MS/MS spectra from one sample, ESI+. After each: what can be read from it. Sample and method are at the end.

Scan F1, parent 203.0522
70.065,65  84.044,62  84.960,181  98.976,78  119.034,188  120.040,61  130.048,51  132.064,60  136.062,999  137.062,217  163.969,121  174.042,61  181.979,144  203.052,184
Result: Tentative composition C6H12NaO6+. The call may need more than this one scan. Much of the strong signal is not assigned to this ion. RT = 0.2 min

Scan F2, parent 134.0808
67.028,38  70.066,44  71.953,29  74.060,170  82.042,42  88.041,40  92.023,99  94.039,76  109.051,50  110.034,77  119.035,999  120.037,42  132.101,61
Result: Mass differences fit C2H4O2 to 74.060. Small ions: 74.060 C3H8NO+. RT = 0.3 min

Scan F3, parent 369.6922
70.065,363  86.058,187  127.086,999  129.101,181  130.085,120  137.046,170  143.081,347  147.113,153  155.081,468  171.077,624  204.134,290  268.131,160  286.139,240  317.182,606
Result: Small ions: 70.065 C4H8N+. Possible markers: 70.065 (proline immonium). RT = 0.4 min

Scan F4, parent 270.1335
91.053,55(C7H7+ (loss of C6H13NO5))  93.067,73  110.036,59  120.079,63  121.064,999(C8H9O+ (loss of C5H11NO4))  122.068,67  132.065,90(C5H10NO3+ (loss of C8H10O2))  135.031,118  136.076,140(C8H10NO+ (loss of C5H10O4))  137.045,323(C4H9O5+ (loss of C9H11N))  152.056,567(C4H10NO5+ (loss of C9H10))  153.040,52  165.054,67(C9H9O3+ (loss of C4H11NO2))  252.122,210(C13H18NO4+ (loss of H2O))
Result: Ion C13H20NO5+, likely [M+H]+ of C13H19NO5; structure open. A better scan would help confirm this. RT = 0.5 min

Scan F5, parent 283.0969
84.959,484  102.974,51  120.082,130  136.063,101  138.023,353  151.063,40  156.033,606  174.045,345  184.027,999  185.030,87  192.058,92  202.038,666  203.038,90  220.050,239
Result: Reads as calcium adduct ion (CaC11H19N2O4+). RT = 0.7 min

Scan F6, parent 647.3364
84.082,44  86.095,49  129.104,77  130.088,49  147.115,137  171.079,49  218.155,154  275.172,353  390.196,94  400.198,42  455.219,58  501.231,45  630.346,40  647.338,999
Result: Small ions: 86.095 C5H12N+, 84.082 C5H10N+. RT = 0.7 min

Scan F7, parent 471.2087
86.059,57  122.058,93(C5H9NNaO+)  132.065,102(C5H10NO3+)  153.102,77(C8H13N2O+)  166.047,66  169.097,113  195.076,658  196.080,66  223.072,999  224.075,223  225.078,52  269.130,65(C16H17N2O2+)  294.145,145  322.140,77
Result: Tentative composition C18H32N4NaO9+. Another ion of the same compound would help confirm this. RT = 0.7 min

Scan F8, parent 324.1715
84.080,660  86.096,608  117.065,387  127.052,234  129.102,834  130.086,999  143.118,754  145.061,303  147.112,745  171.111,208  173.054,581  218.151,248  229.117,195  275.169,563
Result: Small ions: 86.096 C5H12N+, 84.080 C5H10N+. Possible markers: 86.096 (leucine or isoleucine immonium), 84.080 (lysine or pipecolate immonium). RT = 0.7 min

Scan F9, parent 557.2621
127.085,173(C6H11N2O+)  155.081,545  157.095,154  159.075,174(C6H11N2O3+)  169.097,224(C8H13N2O2+)  187.070,210(C7H11N2O4+)  217.119,871(C9H17N2O4+)  226.118,160(C10H16N3O3+)  252.136,167  274.139,446(C11H20N3O5+)  315.166,178(C13H23N4O5+)  371.192,999(C16H27N4O6+ (loss of C12H10O2))  372.193,268  485.236,160(C25H33N4O6+ (loss of C3H4O2))
Result: Tentatively tyrosyl-proline, NC(Cc1ccc(O)cc1)C(=O)N1CCCC1C(=O)O or a related isomer (C14H18N2O4, [2M+H]+). Another ion of the same compound would help confirm this. RT = 0.8 min

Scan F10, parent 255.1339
84.080,98(C5H10N+ (loss of C7H9NO4))  96.081,56(C6H10N+ (loss of C6H9NO4))  120.081,483(C8H10N+ (loss of C4H9NO4))  131.081,44(C5H11N2O2+ (loss of C7H8O2))  132.080,75(C9H10N+ (loss of C3H9NO4))  133.088,103  134.096,51(C9H12N+ (loss of C3H7NO4))  146.095,50(C10H12N+ (loss of C2H7NO4))  148.112,999(C10H14N+ (loss of C2H5NO4))  149.115,105  158.096,106(C11H12N+ (loss of CH7NO4))  163.124,103(C10H15N2+ (loss of C2H4O4))  175.123,344(C11H15N2+ (loss of CH4O4))  176.111,48
Result: Ion C12H19N2O4+, likely [M+H]+ of C12H18N2O4; structure open. RT = 1.1 min.
Possible structures for C12H18N2O4 [M+H]+ (probability): pyrraline, NC(CCCCn1c(C=O)ccc1CO)C(=O)O 0.30 | other 0.70

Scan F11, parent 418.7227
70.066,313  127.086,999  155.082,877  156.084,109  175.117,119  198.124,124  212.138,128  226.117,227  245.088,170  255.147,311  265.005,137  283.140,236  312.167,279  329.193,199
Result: Small ions: 70.066 C4H8N+. Possible markers: 70.066 (proline immonium). RT = 1.2 min

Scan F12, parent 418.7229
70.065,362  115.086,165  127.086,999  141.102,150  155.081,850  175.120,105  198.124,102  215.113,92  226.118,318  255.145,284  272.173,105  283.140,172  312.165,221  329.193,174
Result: Small ions: 115.086 C5H11N2O+, 70.065 C4H8N+. Possible markers: 70.065 (proline immonium). RT = 1.2 min

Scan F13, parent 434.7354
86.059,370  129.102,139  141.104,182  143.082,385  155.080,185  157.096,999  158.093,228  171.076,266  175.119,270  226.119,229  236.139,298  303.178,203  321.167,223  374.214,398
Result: Small ions: 141.104 C7H13N2O+, 86.059 C4H8NO+. RT = 1.4 min

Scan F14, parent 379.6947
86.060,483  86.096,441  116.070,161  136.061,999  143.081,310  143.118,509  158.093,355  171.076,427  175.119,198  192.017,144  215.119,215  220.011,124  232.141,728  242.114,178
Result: Small ions: 116.070 C5H10NO2+, 86.096 C5H12N+, 86.060 C4H8NO+. Possible markers: 86.096 (leucine or isoleucine immonium). RT = 1.5 min

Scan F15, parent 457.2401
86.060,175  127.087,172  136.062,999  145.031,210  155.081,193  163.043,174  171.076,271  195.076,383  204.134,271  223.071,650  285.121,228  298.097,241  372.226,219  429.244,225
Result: Mass differences fit CO to 429.244. Small ions: 86.060 C4H8NO+. RT = 1.6 min

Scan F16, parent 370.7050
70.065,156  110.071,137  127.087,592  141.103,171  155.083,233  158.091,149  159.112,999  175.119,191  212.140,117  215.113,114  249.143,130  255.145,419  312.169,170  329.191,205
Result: Small ions: 70.065 C4H8N+. Possible markers: 70.065 (proline immonium). RT = 1.6 min

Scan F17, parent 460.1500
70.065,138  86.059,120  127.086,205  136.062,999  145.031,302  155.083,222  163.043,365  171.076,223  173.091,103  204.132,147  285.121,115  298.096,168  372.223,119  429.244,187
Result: Mass differences fit C6H10O5 to 298.096. Small ions: 86.059 C4H8NO+, 70.065 C4H8N+. RT = 1.6 min

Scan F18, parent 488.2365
70.064,29  86.060,238(C4H8NO+)  86.097,56(C5H12N+)  129.103,26  143.081,235(C6H11N2O2+)  143.117,119(C7H15N2O+)  148.060,56  171.077,415(C7H11N2O3+)  171.113,42(C8H15N2O2+)  172.079,30  205.083,148(C7H13N2O5+)  300.119,53(C12H18N3O6+ (loss of C8H16N2O3))  318.129,999  319.132,121
Result: Tentatively CC(C)CC(NC(=O)CN)C(=O)N1CC(O)CC1C(=O)NCC(=O)NC(CCC(=O)O)C(=O)O or a related isomer (C20H33N5O9, [M+H]+). RT = 1.7 min.
Possible structures for C20H33N5O9 [M+H]+ (probability): CC(C)CC(NC(=O)CN)C(=O)N1CC(O)CC1C(=O)NCC(=O)NC(CCC(=O)O)C(=O)O 0.23 | CCC(C)C(NC(=O)CN)C(=O)N1CC(O)CC1C(=O)NCC(=O)NC(CCC(=O)O)C(=O)O (in silico) 0.04 | other 0.73

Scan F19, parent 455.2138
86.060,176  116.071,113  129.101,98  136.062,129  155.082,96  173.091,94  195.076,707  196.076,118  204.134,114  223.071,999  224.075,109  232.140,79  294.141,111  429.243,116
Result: Small ions: 116.071 C5H10NO2+, 86.060 C4H8NO+. RT = 1.7 min

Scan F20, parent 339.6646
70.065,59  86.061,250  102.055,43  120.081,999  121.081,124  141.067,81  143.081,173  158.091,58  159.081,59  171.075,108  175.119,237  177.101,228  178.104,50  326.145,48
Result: Small ions: 86.061 C4H8NO+, 70.065 C4H8N+. RT = 1.7 min

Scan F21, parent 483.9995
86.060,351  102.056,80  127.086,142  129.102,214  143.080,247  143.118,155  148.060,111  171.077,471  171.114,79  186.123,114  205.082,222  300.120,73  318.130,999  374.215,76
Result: Small ions: 102.056 C4H8NO2+, 86.060 C4H8NO+. RT = 1.7 min

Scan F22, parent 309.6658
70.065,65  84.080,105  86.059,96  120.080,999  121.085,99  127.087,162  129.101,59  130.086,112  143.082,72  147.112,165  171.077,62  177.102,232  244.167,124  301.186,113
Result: Small ions: 86.059 C4H8NO+, 84.080 C5H10N+, 70.065 C4H8N+. RT = 2.2 min

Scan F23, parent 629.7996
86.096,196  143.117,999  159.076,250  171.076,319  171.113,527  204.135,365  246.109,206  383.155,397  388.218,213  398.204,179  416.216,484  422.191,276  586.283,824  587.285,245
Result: Small ions: 86.096 C5H12N+. Possible markers: 86.096 (leucine or isoleucine immonium). RT = 2.2 min

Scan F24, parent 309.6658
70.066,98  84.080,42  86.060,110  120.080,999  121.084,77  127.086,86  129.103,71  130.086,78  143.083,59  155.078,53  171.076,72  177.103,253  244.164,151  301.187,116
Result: Small ions: 86.060 C4H8NO+, 70.066 C4H8N+. RT = 2.2 min

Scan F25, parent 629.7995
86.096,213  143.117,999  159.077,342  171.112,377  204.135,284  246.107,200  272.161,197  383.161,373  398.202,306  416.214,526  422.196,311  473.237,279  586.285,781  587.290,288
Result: Small ions: 86.096 C5H12N+. Possible markers: 86.096 (leucine or isoleucine immonium). RT = 2.2 min

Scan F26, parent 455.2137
86.061,35  115.087,31  116.069,134  120.046,32  166.049,36  167.081,35  195.077,731(C9H11N2O3+)  196.080,82  223.070,999(C10H11N2O4+)  224.074,141  276.130,34  294.143,73(C14H20N3O4+ (loss of C6H11NO4))  322.142,69(C15H20N3O5+ (loss of C5H11NO3))  329.184,39
Result: Tentative composition C20H31N4O8+. The call may need more than this one scan. RT = 2.3 min

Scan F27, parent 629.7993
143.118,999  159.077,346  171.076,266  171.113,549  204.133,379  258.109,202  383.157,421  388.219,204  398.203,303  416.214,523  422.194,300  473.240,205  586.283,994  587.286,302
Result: Not annotated. RT = 2.3 min

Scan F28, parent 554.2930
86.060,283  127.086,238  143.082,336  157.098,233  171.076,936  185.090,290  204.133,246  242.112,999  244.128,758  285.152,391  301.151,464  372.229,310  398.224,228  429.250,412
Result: Small ions: 86.060 C4H8NO+. RT = 2.4 min

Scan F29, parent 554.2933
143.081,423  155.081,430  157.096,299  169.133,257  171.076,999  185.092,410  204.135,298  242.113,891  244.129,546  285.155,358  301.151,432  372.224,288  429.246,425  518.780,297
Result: No annotation. RT = 2.4 min

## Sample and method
Organism: Acinonyx jubatus
MS platform: maXis
Study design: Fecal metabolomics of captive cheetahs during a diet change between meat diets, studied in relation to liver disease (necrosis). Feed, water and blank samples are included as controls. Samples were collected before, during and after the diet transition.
Health: unhealthy
Material: feces
Time: Day 4
Method: C18 positive ESI maXis
Data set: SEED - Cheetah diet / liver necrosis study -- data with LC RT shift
